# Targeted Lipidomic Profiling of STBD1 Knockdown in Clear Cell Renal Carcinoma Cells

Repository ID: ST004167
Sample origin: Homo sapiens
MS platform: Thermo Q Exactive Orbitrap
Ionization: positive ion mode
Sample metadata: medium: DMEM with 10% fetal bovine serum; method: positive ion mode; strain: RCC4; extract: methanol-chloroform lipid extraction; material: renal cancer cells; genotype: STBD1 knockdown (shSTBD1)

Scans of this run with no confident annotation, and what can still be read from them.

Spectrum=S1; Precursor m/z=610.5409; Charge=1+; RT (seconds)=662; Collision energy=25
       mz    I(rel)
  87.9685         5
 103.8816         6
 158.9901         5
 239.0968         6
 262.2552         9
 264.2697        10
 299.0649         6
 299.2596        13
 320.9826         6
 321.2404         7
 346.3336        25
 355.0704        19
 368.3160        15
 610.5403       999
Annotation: Likely siloxane background ion. A better scan would help confirm this.

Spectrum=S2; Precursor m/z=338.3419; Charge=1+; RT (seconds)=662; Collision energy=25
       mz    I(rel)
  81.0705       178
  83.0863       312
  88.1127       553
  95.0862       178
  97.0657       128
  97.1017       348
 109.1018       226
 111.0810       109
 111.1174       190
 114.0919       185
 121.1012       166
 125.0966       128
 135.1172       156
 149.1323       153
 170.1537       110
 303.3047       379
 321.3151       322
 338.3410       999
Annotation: Small ions: 135.1172 C10H15+, 125.0966 C8H13O+, 114.0919 C6H12NO+, 111.1174 C8H15+, 111.0810 C7H11O+, 109.1018 C8H13+, 97.1017 C7H13+, 97.0657 C6H9O+, 95.0862 C7H11+, 88.1127 C5H14N+, 83.0863 C6H11+, 81.0705 C6H9+.

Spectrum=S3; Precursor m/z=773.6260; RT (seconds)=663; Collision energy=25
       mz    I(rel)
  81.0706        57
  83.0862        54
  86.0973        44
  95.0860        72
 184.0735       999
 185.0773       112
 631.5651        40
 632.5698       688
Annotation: Probably PC O-36:2, C44H86NO7P, as [M+H]+. What was isolated is the M+1 isotope of that ion. The spectrum may be mixed.

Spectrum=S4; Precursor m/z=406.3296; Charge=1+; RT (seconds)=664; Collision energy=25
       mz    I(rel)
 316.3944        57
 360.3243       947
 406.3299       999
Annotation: Best ion formula, uncertain: C23H45NNaO3+. A better scan would help confirm this.

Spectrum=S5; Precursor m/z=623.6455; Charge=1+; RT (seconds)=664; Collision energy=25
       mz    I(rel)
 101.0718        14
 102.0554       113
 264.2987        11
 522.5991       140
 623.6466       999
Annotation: Best ion formula, uncertain: C40H83N2O2+.
Fragment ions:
101.0718 C4H9N2O+
102.0554 C4H8NO2+
522.5991 C36H76N+
623.6466 C40H83N2O2+ (precursor)

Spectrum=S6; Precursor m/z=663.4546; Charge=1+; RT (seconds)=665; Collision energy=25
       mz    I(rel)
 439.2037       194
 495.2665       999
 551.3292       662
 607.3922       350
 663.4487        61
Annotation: [M+H]+ of C42H63O4P, probably Tris(2,4-di-tert-butylphenyl)phosphate, CC(C)(C)c1ccc(OP(=O)(Oc2ccc(C(C)(C)C)cc2C(C)(C)C)Oc2ccc(C(C)(C)C)cc2C(C)(C)C)c(C(C)(C)C)c1.

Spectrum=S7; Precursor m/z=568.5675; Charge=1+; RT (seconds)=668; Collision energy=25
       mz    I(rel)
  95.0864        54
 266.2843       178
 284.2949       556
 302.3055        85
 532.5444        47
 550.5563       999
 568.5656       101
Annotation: Ion formula C36H74NO3+; adduct and structure open.

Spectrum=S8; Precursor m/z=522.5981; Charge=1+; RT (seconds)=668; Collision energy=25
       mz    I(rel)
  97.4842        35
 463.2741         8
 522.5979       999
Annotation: Best ion formula, uncertain: C36H76N+. A better scan would help confirm this.

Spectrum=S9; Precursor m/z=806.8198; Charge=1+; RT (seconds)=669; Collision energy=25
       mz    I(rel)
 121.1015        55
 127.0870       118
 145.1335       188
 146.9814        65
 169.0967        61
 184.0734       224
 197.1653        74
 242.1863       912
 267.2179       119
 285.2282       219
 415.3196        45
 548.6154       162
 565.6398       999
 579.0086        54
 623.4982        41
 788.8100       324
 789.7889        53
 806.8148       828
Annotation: Small ions: 127.0870 C6H11N2O+, 121.1015 C9H13+.

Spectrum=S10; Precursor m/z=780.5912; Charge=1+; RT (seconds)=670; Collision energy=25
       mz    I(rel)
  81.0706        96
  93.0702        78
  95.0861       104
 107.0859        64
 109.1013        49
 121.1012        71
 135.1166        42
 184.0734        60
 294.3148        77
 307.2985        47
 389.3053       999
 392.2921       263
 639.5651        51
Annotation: Ion formula C45H83NO7P+; adduct and structure open.

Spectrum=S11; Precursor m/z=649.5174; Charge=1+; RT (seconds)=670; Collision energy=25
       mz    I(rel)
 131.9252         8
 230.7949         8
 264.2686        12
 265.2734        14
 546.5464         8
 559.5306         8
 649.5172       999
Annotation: Likely inorganic or metal-containing ion.

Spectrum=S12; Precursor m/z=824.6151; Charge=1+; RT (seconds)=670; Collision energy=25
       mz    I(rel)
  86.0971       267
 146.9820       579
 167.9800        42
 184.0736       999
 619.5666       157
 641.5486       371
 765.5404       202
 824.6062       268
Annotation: Best ion formula, uncertain: C45H88NNaO8P+.
Fragment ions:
86.0971 C5H12N+
146.9820 C2H5NaO4P+
619.5666 C38H76NaO4+

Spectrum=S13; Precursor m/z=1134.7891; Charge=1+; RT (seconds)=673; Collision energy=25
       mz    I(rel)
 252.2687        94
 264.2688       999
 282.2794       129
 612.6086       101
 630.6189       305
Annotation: Ion formula C60H112NO18+; adduct and structure open.

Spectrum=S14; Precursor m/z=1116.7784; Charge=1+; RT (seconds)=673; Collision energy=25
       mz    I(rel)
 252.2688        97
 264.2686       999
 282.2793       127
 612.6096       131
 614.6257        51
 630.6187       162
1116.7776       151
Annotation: Best ion formula, uncertain: C60H110NO17+.

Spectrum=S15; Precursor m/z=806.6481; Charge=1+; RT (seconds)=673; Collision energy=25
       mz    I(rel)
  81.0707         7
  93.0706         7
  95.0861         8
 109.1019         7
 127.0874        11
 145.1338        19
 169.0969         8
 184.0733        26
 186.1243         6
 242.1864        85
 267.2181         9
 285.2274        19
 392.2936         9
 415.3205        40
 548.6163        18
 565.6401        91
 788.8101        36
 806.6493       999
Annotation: Ion formula C46H89NNaO8+; adduct and structure open. This ion alone may not settle the call.

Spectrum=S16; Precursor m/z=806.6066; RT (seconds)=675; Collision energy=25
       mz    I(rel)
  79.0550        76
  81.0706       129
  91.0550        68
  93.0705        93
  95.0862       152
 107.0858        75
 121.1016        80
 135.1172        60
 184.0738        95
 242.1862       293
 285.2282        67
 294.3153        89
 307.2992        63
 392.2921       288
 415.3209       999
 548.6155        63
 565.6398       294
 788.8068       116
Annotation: Ion formula C47H85NO7P+; adduct and structure open. The spectrum may be mixed.

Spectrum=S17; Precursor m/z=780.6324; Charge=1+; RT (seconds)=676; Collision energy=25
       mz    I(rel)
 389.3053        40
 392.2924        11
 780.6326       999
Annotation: Probably HexCer 38:0;O2, C44H87NO8, as [M+Na]+. This ion alone may not settle the call.
Fragment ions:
389.3053 C23H42NaO3+
780.6326 C44H87NNaO8+ (precursor)

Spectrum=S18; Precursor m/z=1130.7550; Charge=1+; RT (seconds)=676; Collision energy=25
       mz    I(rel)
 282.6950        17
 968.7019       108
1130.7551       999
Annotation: Best ion formula, uncertain: C58H109NNaO18+.

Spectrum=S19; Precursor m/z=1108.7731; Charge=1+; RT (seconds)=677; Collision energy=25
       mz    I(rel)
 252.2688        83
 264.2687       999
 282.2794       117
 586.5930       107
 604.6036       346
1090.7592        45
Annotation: Ion formula C58H110NO18+; adduct and structure open.

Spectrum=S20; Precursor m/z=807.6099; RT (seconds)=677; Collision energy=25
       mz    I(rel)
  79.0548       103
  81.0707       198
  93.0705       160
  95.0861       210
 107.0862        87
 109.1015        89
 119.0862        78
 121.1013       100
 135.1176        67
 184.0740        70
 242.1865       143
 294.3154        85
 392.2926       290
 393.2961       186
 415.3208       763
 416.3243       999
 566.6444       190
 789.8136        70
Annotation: Ion formula C47H85NO7P+; adduct and structure open. What was isolated is the M+1 isotope of that ion. The spectrum may be mixed.

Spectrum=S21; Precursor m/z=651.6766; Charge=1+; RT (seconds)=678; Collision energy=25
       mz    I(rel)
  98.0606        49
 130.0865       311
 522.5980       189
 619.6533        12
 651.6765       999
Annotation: Small ions: 130.0865 C6H12NO2+, 98.0606 C5H8NO+.

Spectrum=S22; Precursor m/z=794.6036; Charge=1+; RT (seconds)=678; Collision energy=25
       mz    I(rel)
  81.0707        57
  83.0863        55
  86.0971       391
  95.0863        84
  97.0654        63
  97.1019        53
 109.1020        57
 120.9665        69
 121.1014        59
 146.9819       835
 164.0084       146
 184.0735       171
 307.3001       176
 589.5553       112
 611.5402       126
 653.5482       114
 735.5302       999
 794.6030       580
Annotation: Ion formula C44H86NNaO7P+; adduct and structure open. Class: Glycerophospholipids.
Fragment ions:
81.0707 C6H9+
83.0863 C6H11+
86.0971 C5H12N+
95.0863 C7H11+
97.0654 C6H9O+
97.1019 C7H13+
109.1020 C8H13+
121.1014 C9H13+
146.9819 C2H5NaO4P+
164.0084 C2H8NNaO4P+
307.3001 C21H39O+
589.5553 C37H74NaO3+
611.5402 C39H72NaO3+
794.6030 C44H86NNaO7P+ (precursor)

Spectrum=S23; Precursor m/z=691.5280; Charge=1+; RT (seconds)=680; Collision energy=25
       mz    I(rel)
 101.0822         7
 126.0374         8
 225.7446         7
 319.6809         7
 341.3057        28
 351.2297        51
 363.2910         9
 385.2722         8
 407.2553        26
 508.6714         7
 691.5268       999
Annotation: Best ion formula, uncertain: C43H72NaO5+. A better scan would help confirm this.

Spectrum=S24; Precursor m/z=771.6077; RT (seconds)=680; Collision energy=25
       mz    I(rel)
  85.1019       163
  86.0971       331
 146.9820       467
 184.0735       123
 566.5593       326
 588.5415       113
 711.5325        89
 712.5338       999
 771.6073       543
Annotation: Small ions: 86.0971 C5H12N+, 85.1019 C6H13+.

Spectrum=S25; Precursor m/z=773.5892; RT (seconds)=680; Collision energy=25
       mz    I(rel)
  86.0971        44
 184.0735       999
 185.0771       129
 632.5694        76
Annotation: Ion formula C43H83NO8P+; adduct and structure open. What was isolated is the M+1 isotope of that ion. The spectrum may be mixed.
